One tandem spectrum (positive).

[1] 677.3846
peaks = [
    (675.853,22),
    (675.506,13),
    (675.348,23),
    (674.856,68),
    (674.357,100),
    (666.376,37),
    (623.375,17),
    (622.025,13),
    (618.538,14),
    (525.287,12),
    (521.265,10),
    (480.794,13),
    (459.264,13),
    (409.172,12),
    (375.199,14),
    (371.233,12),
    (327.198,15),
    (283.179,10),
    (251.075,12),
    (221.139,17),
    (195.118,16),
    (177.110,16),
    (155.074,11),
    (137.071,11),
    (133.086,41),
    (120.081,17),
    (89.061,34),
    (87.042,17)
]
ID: By mass alone: 120.081 C8H10N+, 89.061 C4H9O2+. Eluted at 3.3 min.

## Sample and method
Organism or sample type: Homo sapiens
Mass spectrometer: impact
Time: day 12
Method: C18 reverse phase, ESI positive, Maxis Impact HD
Extract: ethanol-water (9:1)
Clinical group: healthy
Material: feces
Study: Malawi Legume Study
